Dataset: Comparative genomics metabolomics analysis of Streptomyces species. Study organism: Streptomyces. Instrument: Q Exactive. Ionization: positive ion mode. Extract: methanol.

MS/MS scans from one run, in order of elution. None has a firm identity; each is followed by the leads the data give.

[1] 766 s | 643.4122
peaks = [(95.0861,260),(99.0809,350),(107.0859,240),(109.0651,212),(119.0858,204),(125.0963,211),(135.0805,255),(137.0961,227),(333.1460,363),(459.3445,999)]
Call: By mass alone: 137.0961 C9H13O+, 135.0805 C9H11O+, 125.0963 C8H13O+, 119.0858 C9H11+, 109.0651 C7H9O+, 107.0859 C8H11+, 99.0809 C6H11O+, 95.0861 C7H11+. Formula: undetermined. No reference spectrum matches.

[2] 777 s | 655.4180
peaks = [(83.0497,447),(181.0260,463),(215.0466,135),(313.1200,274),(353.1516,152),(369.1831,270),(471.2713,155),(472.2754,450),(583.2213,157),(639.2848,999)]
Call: Best ion formula, uncertain: C37H60NaO8+.

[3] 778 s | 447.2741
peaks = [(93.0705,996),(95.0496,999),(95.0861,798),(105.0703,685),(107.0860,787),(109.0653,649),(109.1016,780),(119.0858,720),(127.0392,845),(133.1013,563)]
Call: Best ion formula, uncertain: C26H39O6+.
Fragment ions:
- m/z 93.0705 C7H9+
- m/z 95.0496 C6H7O+
- m/z 95.0861 C7H11+
- m/z 105.0703 C8H9+
- m/z 107.0860 C8H11+
- m/z 109.0653 C7H9O+
- m/z 109.1016 C8H13+
- m/z 119.0858 C9H11+
- m/z 127.0392 C6H7O3+
- m/z 133.1013 C10H13+

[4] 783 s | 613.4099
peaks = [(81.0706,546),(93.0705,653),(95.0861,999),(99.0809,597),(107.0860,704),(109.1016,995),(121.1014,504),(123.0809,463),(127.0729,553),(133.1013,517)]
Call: Best ion formula, uncertain: C37H57O7+.
Fragment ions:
- m/z 81.0706 C6H9+
- m/z 93.0705 C7H9+
- m/z 95.0861 C7H11+
- m/z 99.0809 C6H11O+
- m/z 107.0860 C8H11+
- m/z 109.1016 C8H13+
- m/z 121.1014 C9H13+
- m/z 123.0809 C8H11O+
- m/z 133.1013 C10H13+

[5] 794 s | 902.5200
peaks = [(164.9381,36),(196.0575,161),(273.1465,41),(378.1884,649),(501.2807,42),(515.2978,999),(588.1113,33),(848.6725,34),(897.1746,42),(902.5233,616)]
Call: Likely formula C47H77NO14 ([M+Na]+, ion C47H77NNaO14+).

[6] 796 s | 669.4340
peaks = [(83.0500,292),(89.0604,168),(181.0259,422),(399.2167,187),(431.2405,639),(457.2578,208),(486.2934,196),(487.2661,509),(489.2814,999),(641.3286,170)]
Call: By mass alone: 89.0604 C4H9O2+. Formula: undetermined. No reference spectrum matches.

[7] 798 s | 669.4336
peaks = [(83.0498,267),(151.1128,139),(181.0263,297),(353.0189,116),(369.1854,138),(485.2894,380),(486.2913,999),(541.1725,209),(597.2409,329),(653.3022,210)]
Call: Best ion formula, uncertain: C38H62NaO8+.

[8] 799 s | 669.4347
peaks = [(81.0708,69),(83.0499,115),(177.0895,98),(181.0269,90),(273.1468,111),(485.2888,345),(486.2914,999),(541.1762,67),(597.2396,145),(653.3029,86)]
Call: Best ion formula, uncertain: C38H62NaO8+.
